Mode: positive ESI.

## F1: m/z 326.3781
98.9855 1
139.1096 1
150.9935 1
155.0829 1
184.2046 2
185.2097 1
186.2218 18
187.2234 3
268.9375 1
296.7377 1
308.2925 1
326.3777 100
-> [M]+ of C22H48N; a weak lead is Didecyl-dimethylammonium, CCCCCCCCCC[N+](C)(C)CCCCCCCCCC or something close to it. Class: Organonitrogen compounds. This scan alone may not settle the call. RT 10.2 min.
Annotated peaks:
  326.3777 = C22H48N+ (precursor)
  186.2218 = C12H28N+
  184.2046 = C12H26N+
Chance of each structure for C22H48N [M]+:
  Didecyl-dimethylammonium, CCCCCCCCCC[N+](C)(C)CCCCCCCCCC 54%
  decyl-dimethyl-(8-methylnonyl)azanium, CCCCCCCCCC[N+](C)(C)CCCCCCCC(C)C 4%
  not listed 42%

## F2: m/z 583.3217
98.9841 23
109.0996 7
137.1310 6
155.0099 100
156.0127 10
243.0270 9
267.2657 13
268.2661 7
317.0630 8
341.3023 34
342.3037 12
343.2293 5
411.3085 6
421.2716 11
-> Likely the lipid LPI 18:0 (C27H53O12P, [M+H-H2O]+). RT 9.3 min.
Annotated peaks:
  421.2716 = C21H42O6P+
  411.3085 = C24H43O5+
  341.3023 = C21H41O3+
  155.0099 = C3H8O5P+
  98.9841 = H4O4P+

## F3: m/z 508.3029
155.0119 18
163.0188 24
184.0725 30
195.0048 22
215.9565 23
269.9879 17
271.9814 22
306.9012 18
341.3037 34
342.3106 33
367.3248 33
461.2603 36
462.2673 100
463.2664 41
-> Ion formula probably C24H47NO8P+. Another ion of the same compound would help confirm this. RT 9.6 min.

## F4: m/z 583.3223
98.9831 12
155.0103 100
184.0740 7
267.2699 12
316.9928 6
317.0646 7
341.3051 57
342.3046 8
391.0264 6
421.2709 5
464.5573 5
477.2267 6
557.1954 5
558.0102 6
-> Likely the lipid LPI 18:0 (C27H53O12P, [M+H-H2O]+). RT 9.3 min.
Annotated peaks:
  421.2709 = C21H42O6P+
  341.3051 = C21H41O3+
  155.0103 = C3H8O5P+
  98.9831 = H4O4P+

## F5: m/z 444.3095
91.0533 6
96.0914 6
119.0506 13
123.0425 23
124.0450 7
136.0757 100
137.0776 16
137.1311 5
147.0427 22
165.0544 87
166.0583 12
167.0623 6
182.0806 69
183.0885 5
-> Small ions: 136.0757 C8H10NO+, 91.0533 C7H7+. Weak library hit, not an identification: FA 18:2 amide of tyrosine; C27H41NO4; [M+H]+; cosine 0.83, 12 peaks. RT 10.0 min.

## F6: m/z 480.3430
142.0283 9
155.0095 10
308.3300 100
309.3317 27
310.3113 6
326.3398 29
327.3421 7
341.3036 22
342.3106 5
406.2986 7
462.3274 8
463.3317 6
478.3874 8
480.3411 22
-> Tentatively the lipid LPE O-19:1 (C24H50NO6P, [M+H]+). RT 10.0 min.
Annotated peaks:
  480.3411 = C24H51NO6P+ (precursor)
  341.3036 = C21H41O3+
  326.3398 = C21H44NO+
  310.3113 = C20H40NO+
  308.3300 = C21H42N+
  155.0095 = C3H8O5P+

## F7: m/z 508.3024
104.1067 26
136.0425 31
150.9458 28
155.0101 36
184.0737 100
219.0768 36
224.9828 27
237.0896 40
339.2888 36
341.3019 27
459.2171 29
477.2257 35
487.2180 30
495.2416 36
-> Ion formula probably C24H47NO8P+. RT 9.3 min.

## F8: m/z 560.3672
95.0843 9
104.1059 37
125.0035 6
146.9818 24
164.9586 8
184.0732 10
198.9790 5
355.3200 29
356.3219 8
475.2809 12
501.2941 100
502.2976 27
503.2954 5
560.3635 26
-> Tentatively the lipid LPC 19:0 (C27H56NO7P, [M+Na]+). RT 9.9 min.
Annotated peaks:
  560.3635 = C27H56NNaO7P+ (precursor)
  501.2941 = C24H47NaO7P+
  355.3200 = C22H43O3+
  164.9586 = C3H2O6P+
  146.9818 = C2H5NaO4P+
  104.1059 = C5H14NO+
  95.0843 = C7H11+

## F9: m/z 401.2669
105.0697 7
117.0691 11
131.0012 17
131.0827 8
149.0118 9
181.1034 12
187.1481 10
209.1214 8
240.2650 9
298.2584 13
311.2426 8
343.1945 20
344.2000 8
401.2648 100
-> Ion formula C23H38NaO4+; adduct and structure open. Another ion of the same compound would help confirm this. RT 10.2 min.

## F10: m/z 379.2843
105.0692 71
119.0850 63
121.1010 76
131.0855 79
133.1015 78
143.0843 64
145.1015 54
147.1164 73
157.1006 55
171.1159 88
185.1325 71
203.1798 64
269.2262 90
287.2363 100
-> Ion C23H39O4+, likely [M+H]+ of C23H38O4; structure open. Class: Glycerolipids. RT 10.2 min.
Annotated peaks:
  287.2363 = C20H31O+
  269.2262 = C20H29+
  203.1798 = C15H23+
  185.1325 = C14H17+
  171.1159 = C13H15+
  157.1006 = C12H13+
  147.1164 = C11H15+
  145.1015 = C11H13+
  143.0843 = C11H11+
  133.1015 = C10H13+
  131.0855 = C10H11+
  121.1010 = C9H13+
  119.0850 = C9H11+
  105.0692 = C8H9+

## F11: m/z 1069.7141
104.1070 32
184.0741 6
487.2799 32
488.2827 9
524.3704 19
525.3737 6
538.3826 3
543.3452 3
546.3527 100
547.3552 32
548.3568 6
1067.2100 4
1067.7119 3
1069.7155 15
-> Ion formula C52H108N2NaO14P2+; adduct and structure open. Much of the strong signal is not assigned to this ion. RT 9.5 min.

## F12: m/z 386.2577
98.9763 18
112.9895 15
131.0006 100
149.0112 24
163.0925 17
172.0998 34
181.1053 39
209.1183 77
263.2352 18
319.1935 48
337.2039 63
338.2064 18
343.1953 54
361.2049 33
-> Unassigned. RT 10.2 min.

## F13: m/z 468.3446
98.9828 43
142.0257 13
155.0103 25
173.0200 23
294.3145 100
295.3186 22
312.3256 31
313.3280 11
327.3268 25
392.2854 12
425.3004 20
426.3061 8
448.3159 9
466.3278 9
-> Likely the lipid LPE O-18:0 (C23H50NO6P, [M+H]+). RT 9.6 min.
Annotated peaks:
  425.3004 = C21H46O6P+
  327.3268 = C21H43O2+
  312.3256 = C20H42NO+
  294.3145 = C20H40N+
  173.0200 = C3H10O6P+
  155.0103 = C3H8O5P+
  142.0257 = C2H9NO4P+

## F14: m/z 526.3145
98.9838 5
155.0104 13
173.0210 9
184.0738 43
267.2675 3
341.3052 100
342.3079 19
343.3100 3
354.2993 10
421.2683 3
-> Tentatively the lipid LPS 18:0 (C24H48NO9P, [M+H]+). RT 9.3 min.
Annotated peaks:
  354.2993 = C21H40NO3+
  341.3052 = C21H41O3+
  184.0738 = C5H15NO4P+
  173.0210 = C3H10O6P+
  155.0104 = C3H8O5P+
  98.9838 = H4O4P+

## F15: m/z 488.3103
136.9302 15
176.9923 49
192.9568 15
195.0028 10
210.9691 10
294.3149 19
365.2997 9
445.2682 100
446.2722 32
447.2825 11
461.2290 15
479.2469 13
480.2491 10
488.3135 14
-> Tentatively the lipid LPE O-18:1 (C23H48NO6P, [M+Na]+). RT 9.7 min.
Annotated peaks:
  488.3135 = C23H48NNaO6P+ (precursor)
  447.2825 = C21H45NaO6P+
  445.2682 = C21H43NaO6P+
  365.2997 = C21H42NaO3+
  294.3149 = C20H40N+
  195.0028 = C3H9NaO6P+
  176.9923 = C3H7NaO5P+

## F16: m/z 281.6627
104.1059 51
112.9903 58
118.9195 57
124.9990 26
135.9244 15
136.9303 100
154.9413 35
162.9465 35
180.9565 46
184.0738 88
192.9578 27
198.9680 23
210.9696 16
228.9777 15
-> Reads as inorganic or metal-containing ion. This scan alone may not settle the call. RT 9.5 min.

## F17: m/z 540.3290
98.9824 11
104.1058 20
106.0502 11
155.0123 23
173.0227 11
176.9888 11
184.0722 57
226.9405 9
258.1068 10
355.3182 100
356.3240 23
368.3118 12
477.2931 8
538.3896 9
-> Tentatively the lipid LPS 19:0 (C25H50NO9P, [M+H]+). RT 10.1 min.
Annotated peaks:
  355.3182 = C22H43O3+
  184.0722 = C5H15NO4P+
  106.0502 = C3H8NO3+
  104.1058 = C5H14NO+

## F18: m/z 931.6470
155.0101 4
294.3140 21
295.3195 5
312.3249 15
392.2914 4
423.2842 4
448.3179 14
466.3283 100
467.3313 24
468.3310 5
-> Ion formula probably C46H97N2O12P2+. RT 9.7 min.
Annotated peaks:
  392.2914 = C20H43NO4P+
  312.3249 = C20H42NO+
  294.3140 = C20H40N+
  155.0101 = C3H8O5P+

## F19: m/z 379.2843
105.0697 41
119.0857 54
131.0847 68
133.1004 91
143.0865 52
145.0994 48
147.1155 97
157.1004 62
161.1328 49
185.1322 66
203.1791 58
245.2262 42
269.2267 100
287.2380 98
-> Ion C23H39O4+, likely [M+H]+ of C23H38O4; structure open. RT 10.3 min.
Annotated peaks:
  287.2380 = C20H31O+
  269.2267 = C20H29+
  245.2262 = C18H29+
  203.1791 = C15H23+
  185.1322 = C14H17+
  161.1328 = C12H17+
  157.1004 = C12H13+
  147.1155 = C11H15+
  133.1004 = C10H13+
  131.0847 = C10H11+
  119.0857 = C9H11+
  105.0697 = C8H9+

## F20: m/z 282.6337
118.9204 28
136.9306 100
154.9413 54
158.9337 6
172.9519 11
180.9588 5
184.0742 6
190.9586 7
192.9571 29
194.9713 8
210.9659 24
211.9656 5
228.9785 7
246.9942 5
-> Reads as inorganic or metal-containing ion. RT 9.4 min.

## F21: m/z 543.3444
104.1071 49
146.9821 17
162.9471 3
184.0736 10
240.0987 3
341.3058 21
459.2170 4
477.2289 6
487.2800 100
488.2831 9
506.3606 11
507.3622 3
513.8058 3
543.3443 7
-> Mass differences fit C4H8 to 487.2800. Small ions: 104.1071 C5H14NO+. RT 9.5 min.

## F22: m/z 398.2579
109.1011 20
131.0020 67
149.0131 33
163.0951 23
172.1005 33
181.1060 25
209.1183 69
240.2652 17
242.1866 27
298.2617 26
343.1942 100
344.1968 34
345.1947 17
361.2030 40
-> Small ions: 109.1011 C8H13+. RT 10.3 min.

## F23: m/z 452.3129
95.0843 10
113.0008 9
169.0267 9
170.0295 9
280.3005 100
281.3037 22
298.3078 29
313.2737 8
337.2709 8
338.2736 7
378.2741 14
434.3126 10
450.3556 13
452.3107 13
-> Ion formula probably C22H47NO6P+. RT 9.2 min.
Annotated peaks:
  452.3107 = C22H47NO6P+ (precursor)
  378.2741 = C19H41NO4P+
  337.2709 = C21H37O3+
  313.2737 = C19H37O3+
  280.3005 = C19H38N+
  169.0267 = C4H10O5P+
  95.0843 = C7H11+

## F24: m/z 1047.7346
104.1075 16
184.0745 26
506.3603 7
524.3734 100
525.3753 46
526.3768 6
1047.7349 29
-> Ion formula C52H109N2O14P2+; adduct and structure open. Much of the strong signal is not assigned to this ion. RT 9.5 min.

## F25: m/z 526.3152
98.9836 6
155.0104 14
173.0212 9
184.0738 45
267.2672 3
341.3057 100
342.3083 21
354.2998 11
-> Tentatively the lipid LPS 18:0 (C24H48NO9P, [M+H]+). RT 9.4 min.
Annotated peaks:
  354.2998 = C21H40NO3+
  341.3057 = C21H41O3+
  184.0738 = C5H15NO4P+
  173.0212 = C3H10O6P+
  155.0104 = C3H8O5P+
  98.9836 = H4O4P+

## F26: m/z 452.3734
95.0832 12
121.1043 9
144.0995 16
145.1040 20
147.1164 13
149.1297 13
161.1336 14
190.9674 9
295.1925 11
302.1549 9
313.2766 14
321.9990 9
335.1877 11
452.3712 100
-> Ion formula probably C27H50NO4+. RT 9.8 min.

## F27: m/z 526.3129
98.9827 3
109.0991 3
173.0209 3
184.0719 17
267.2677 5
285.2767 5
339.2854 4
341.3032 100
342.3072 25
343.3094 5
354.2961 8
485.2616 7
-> Tentatively the lipid LPS 18:0 (C24H48NO9P, [M+H]+). RT 9.3 min.
Annotated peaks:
  341.3032 = C21H41O3+
  285.2767 = C18H37O2+
  267.2677 = C18H35O+
  184.0719 = C5H15NO4P+

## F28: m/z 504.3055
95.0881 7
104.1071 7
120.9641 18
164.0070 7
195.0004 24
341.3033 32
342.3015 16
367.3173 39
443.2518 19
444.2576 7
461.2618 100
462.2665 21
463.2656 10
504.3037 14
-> Tentatively the lipid LPE 18:0 (C23H48NO7P, [M+Na]+). RT 9.6 min.
Annotated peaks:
  504.3037 = C23H48NNaO7P+ (precursor)
  461.2618 = C21H43NaO7P+
  443.2518 = C21H41NaO6P+
  367.3173 = C21H44NaO3+
  342.3015 = C20H40NO3+
  341.3033 = C21H41O3+
  164.0070 = C2H8NNaO4P+
  104.1071 = C5H14NO+

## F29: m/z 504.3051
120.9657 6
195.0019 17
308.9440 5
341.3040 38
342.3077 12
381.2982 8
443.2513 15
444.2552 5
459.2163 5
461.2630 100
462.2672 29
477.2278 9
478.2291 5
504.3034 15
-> Tentatively the lipid LPE 18:0 (C23H48NO7P, [M+Na]+). This scan alone may not settle the call. RT 9.4 min.
Annotated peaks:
  504.3034 = C23H48NNaO7P+ (precursor)
  461.2630 = C21H43NaO7P+
  443.2513 = C21H41NaO6P+
  381.2982 = C21H42NaO4+
  341.3040 = C21H41O3+
  195.0019 = C3H9NaO6P+

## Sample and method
Organism: Mus musculus
MS platform: maXis
Preparation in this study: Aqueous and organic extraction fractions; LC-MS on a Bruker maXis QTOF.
Extract: aqueous
Project: Mouse dataset
Tags: Mouse
